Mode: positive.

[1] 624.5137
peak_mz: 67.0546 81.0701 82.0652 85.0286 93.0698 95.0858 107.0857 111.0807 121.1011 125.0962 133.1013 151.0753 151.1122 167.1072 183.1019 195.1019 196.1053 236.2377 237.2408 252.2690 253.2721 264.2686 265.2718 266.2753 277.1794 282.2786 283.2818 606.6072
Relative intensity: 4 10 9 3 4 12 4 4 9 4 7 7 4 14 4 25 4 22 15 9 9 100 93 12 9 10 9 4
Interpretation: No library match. Formula: undetermined. Fragments with one fitting formula: 95.0858 C7H11+, 82.0652 C5H8N+, 81.0701 C6H9+. Observed at 6.5 min.

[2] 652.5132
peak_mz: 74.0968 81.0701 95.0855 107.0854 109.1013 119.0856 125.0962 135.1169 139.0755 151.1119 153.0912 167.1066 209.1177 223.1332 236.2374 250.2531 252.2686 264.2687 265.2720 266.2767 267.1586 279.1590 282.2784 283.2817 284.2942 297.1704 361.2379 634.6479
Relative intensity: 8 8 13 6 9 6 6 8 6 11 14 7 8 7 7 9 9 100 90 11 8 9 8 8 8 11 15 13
annotation: - [C6H9+] [C7H11+] [C8H11+] [C8H13+] [C9H11+] - [C10H15+] [C8H11O2+] [C10H15O+] [C9H13O2+] [C10H15O2+] [C12H17O3+] [C13H19O3+] [C16H30N+] [C17H32N+] [C17H34N+] [C18H34N+] - - [C15H23O4+] [C16H23O4+] [C18H36NO+] - [C18H38NO+] [C16H25O5+] - -
Interpretation: Best ion formula, uncertain: C38H70NO7+. A better scan would help confirm this. (p = 0.68). Observed at 6.5 min.

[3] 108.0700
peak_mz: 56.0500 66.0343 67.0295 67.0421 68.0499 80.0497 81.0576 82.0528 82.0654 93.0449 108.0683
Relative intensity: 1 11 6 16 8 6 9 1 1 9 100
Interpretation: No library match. Formula: undetermined. Fragments with one fitting formula: 93.0449 C5H5N2+, 80.0497 C5H6N+, 68.0499 C4H6N+, 67.0295 C3H3N2+, 66.0343 C4H4N+. Observed at 6.5 min.

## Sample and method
Organism or sample type: Homo sapiens
Instrument: Q Exactive
Extract: ethanol-water (9:1)
Method: C18 positive ESI, Q Exactive
Material: arm skin
Clinical group: healthy
Title: Amerindians UrbanizationGradient
Repository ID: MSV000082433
